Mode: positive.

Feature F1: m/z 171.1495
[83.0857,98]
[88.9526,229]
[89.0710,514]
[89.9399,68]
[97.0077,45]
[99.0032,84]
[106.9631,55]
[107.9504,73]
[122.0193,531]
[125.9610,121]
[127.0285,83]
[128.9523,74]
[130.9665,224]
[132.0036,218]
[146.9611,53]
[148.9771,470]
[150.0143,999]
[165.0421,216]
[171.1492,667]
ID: Best ion formula, uncertain: C9H19N2O+. The call may need more than this one scan. Much of the strong signal is not assigned to this ion. Eluted at 2.6 min.

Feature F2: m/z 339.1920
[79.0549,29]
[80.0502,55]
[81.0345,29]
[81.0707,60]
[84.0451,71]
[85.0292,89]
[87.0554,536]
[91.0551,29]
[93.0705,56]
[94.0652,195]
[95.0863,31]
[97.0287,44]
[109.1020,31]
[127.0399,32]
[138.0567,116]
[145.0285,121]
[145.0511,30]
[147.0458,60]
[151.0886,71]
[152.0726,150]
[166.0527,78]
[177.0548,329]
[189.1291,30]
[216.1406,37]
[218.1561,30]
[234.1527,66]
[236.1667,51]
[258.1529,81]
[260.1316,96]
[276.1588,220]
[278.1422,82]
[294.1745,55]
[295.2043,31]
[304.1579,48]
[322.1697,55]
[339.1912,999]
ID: Low-mass fragments fit 127.0399 C6H7O3+, 109.1020 C8H13+, 97.0287 C5H5O2+, 95.0863 C7H11+, 94.0652 C6H8N+, 93.0705 C7H9+, 91.0551 C7H7+, 87.0554 C3H7N2O+, 85.0292 C4H5O2+, 84.0451 C4H6NO+, 81.0707 C6H9+, 81.0345 C5H5O+, 80.0502 C5H6N+, 79.0549 C6H7+. Formula candidates: C17H27N2O5+, score 0.24. Eluted at 2.7 min.

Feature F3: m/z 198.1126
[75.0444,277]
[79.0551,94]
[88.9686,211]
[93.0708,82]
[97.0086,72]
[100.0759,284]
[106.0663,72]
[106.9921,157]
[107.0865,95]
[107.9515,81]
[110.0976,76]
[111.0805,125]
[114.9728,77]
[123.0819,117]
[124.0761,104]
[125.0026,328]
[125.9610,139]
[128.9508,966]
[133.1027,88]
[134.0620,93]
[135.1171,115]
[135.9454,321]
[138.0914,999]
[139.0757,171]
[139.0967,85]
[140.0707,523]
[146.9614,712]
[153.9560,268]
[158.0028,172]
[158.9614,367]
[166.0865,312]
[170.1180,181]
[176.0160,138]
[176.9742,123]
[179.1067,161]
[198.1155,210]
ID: Best ion formula, uncertain: C10H16NO3+. Possibly formed in the source. Much of the strong signal is not assigned to this ion. Eluted at 2.6 min.

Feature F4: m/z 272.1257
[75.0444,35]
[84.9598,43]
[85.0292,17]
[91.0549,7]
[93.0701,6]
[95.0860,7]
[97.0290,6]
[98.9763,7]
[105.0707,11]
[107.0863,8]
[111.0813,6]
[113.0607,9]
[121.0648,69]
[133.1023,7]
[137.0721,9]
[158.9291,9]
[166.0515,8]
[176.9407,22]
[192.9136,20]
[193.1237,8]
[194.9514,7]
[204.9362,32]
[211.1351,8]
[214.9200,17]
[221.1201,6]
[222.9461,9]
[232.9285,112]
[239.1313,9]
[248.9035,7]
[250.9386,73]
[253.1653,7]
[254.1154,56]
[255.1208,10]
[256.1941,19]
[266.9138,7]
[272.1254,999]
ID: Ion C14H19NNaO3+, likely [M+Na]+ of C14H19NO3; structure open. Eluted at 2.6 min.

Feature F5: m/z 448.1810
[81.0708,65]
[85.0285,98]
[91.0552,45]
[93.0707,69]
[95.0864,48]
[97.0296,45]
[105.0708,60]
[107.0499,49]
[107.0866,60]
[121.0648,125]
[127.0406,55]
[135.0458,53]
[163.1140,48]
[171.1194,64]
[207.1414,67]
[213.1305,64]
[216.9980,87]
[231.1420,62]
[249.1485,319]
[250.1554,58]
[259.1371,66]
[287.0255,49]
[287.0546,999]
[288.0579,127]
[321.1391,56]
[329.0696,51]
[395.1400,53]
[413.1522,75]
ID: Low-mass fragments fit 105.0708 C8H9+, 93.0707 C7H9+, 85.0285 C4H5O2+, 81.0708 C6H9+. Eluted at 2.7 min.

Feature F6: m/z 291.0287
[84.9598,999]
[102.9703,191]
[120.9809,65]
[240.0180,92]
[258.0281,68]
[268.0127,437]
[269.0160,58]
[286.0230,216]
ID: Probably not a sample metabolite as such: calcium adduct ion, CaC11H11N2O5+. Confidence 0.65. Eluted at 2.6 min.

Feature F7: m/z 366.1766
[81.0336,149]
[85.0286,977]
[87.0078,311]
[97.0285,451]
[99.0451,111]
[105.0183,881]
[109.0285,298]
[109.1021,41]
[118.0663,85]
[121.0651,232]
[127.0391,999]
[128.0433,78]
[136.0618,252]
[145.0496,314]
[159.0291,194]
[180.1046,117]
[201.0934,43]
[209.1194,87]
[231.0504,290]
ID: [M+NH4]+ of C15H24O9; a weak lead is CCC=CCCOC1OC(COC(=O)CC(=O)O)C(O)C(O)C1O or something close to it. Confidence 0.51. Eluted at 2.7 min.
Structure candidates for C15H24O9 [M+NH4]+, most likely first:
- CCC=CCCOC1OC(COC(=O)CC(=O)O)C(O)C(O)C1O (0.43)
- something else (0.57)
Assigned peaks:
- 81.0336 = C5H5O+
- 85.0286 = C4H5O2+
- 87.0078 = C3H3O3+
- 97.0285 = C5H5O2+
- 99.0451 = C5H7O2+
- 105.0183 = C3H5O4+
- 109.0285 = C6H5O2+
- 109.1021 = C8H13+
- 121.0651 = C8H9O+
- 127.0391 = C6H7O3+
- 145.0496 = C6H9O4+
- 159.0291 = C6H7O5+

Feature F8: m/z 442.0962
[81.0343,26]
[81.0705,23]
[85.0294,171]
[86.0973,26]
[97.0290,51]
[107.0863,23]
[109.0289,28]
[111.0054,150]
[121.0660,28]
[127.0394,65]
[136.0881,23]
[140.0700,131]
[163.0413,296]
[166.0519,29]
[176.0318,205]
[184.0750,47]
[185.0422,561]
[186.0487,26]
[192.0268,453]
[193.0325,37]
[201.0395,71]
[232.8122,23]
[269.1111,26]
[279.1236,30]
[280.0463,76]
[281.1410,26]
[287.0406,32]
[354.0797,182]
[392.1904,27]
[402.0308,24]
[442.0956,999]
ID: Best ion formula, uncertain: C16H21NNaO12+. Confidence 0.59. Eluted at 2.6 min.
Assigned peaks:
- 81.0343 = C5H5O+
- 81.0705 = C6H9+
- 85.0294 = C4H5O2+
- 86.0973 = C5H12N+
- 97.0290 = C5H5O2+
- 107.0863 = C8H11+
- 109.0289 = C6H5O2+
- 111.0054 = C3H4NaO3+
- 127.0394 = C6H7O3+
- 140.0700 = C7H10NO2+
- 176.0318 = C7H7NNaO3+
- 184.0750 = C12H10NO+
- 185.0422 = C6H10NaO5+
- 192.0268 = C7H7NNaO4+
- 201.0395 = C8H9O6+
- 280.0463 = C12H10NO7+ (C4H11NaO5 lost)
- 287.0406 = C11H11O9+ (C5H10NNaO3 lost)
- 354.0797 = C13H17NNaO9+ (C3H4O3 lost)
- 442.0956 = C16H21NNaO12+ precursor

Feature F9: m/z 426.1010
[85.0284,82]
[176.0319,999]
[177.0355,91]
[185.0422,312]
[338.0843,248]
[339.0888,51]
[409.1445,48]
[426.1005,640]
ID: Ion C16H21NNaO11+, likely [M+Na]+ of C16H21NO11; structure open. Confidence 0.82. Eluted at 2.6 min.
Assigned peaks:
- 85.0284 = C4H5O2+
- 176.0319 = C7H7NNaO3+
- 185.0422 = C6H10NaO5+
- 338.0843 = C13H17NNaO8+ (C3H4O3 lost)
- 426.1005 = C16H21NNaO11+ precursor

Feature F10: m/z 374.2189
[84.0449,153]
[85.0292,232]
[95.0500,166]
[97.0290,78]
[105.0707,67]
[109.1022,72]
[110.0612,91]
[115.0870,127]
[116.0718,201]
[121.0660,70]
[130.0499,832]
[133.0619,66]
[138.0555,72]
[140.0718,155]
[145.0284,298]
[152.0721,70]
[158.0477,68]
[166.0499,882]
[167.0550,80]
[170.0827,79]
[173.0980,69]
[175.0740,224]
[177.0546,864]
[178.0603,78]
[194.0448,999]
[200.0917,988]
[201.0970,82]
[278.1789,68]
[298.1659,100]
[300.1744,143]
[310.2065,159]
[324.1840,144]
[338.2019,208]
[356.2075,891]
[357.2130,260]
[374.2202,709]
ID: Losses from the precursor: H2O to 356.2075. Low-mass fragments fit 138.0555 C7H8NO2+, 130.0499 C5H8NO3+, 115.0870 C5H11N2O+, 109.1022 C8H13+, 105.0707 C8H9+, 97.0290 C5H5O2+, 95.0500 C6H7O+, 85.0292 C4H5O2+, 84.0449 C4H6NO+. Eluted at 2.6 min.

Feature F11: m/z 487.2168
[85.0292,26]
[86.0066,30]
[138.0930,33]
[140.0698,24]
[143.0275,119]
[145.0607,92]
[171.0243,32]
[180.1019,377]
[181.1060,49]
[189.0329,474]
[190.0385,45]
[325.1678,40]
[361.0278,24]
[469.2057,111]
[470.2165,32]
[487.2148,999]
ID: Best ion formula, uncertain: C21H36NaO11+. A better scan would help confirm this. Eluted at 2.6 min.

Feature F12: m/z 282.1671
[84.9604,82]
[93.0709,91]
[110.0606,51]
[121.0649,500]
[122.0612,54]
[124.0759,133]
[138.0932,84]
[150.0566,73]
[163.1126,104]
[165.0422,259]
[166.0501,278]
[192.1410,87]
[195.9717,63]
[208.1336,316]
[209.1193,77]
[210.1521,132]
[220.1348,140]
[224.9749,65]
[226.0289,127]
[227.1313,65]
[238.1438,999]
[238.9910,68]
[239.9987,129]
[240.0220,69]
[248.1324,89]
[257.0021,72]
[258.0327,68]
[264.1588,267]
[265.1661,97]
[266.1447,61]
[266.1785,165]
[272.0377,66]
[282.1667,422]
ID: Best ion formula, uncertain: C13H25NNaO4+. Another ion of the same compound would help confirm this. Eluted at 2.6 min.

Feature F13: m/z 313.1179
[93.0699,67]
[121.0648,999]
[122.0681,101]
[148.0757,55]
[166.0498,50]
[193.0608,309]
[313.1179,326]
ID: Ion C17H17N2O4+, likely [M+H]+ of C17H16N2O4; structure open. A better scan would help confirm this. Confidence 0.82. Eluted at 2.6 min.
Structure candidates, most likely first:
- O=C1COc2cc(C(=O)NC3CCCc4occc43)ccc2N1 as [M+H]+ (0.09)
- Miraxanthin-III, O=C(O)C1=CC(=CC=NCCc2ccc(O)cc2)CC(C(=O)O)N1 as [M+H-H2O]+ (0.04)
- O=C(C=Cc1ccc([N+](=O)[O-])cc1)NCCc1ccc(O)cc1 as [M+H]+ (0.03)
- something else (0.84)
Assigned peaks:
- 93.0699 = C7H9+
- 121.0648 = C8H9O+ (C9H8N2O3 lost)
- 148.0757 = C9H10NO+ (C8H7NO3 lost)
- 166.0498 = C8H8NO3+ (C9H9NO lost)
- 193.0608 = C9H9N2O3+ (C8H8O lost)
- 313.1179 = C17H17N2O4+ precursor

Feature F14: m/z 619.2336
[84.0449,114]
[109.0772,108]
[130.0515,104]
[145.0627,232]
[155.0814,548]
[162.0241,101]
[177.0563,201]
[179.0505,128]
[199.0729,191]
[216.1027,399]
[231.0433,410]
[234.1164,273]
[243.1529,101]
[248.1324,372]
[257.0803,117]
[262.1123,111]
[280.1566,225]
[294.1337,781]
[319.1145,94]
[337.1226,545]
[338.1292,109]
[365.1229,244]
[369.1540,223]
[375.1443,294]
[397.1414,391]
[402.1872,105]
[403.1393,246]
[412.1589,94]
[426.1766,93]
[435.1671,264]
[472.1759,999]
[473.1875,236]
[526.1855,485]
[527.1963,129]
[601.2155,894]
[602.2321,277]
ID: Low-mass fragments fit 84.0449 C4H6NO+. Eluted at 2.7 min.

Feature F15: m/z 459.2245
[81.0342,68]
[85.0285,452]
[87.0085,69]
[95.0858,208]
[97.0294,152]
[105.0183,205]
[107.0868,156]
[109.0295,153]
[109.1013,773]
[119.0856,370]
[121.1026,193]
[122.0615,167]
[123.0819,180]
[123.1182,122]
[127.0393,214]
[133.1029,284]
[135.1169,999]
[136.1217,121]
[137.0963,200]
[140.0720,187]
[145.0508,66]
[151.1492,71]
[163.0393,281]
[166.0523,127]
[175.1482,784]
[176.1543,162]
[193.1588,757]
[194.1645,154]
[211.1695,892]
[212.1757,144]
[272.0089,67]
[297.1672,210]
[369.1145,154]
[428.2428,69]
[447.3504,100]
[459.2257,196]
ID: [M+H]+ of C22H34O10; a weak lead is CC1=CC(=O)CC(C)(C)C1CCC(C)OC1OC(COC(=O)CC(=O)O)C(O)C(O)C1O or something close to it. Confidence 0.67. Eluted at 2.6 min.
Structure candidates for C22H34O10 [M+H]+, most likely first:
- CC1=CC(=O)CC(C)(C)C1CCC(C)OC1OC(COC(=O)CC(=O)O)C(O)C(O)C1O (0.67)
- something else (0.33)
Assigned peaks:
- 81.0342 = C5H5O+
- 85.0285 = C4H5O2+
- 87.0085 = C3H3O3+
- 95.0858 = C7H11+
- 97.0294 = C5H5O2+
- 105.0183 = C3H5O4+
- 109.1013 = C8H13+
- 119.0856 = C9H11+
- 127.0393 = C6H7O3+
- 135.1169 = C10H15+
- 137.0963 = C9H13O+
- 163.0393 = C9H7O3+
- 175.1482 = C13H19+
- 193.1588 = C13H21O+
- 211.1695 = C13H23O2+
- 459.2257 = C22H35O10+ precursor

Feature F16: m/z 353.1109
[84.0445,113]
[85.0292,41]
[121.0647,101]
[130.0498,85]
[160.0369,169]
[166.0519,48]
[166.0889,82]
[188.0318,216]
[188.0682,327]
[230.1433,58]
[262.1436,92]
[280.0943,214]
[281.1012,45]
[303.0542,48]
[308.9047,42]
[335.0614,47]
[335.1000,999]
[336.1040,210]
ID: Losses from the precursor: H2O to 335.1000. Formula candidates: C17H16F3N2O3+, score 0.77; C17H18N2NaO5+, score 0.18. The first would be C17H15F3N2O3 as [M+H]+. Assuming C17H16F3N2O3+: fragments: 335.1000 C17H14F3N2O2+, 280.0943 C15H13F3NO+, 188.0682 C9H9F3N+, 160.0369 C7H5F3N+, 130.0498 C5H8NO3+, 121.0647 C8H9O+, 85.0292 C4H5O2+, 84.0445 C4H6NO+. Eluted at 2.6 min.

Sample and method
Source: Zea mays with Bacillus subtilis
MS platform: Q-Exactive
Study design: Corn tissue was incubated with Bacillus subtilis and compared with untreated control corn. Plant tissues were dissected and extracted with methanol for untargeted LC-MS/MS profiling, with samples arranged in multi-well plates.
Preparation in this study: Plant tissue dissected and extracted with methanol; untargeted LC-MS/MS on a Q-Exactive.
Treatment: Bacillus subtilis inoculation
Material: corn plant tissue
Extract: methanol
Data set: Corn-Bacillus Interaction V
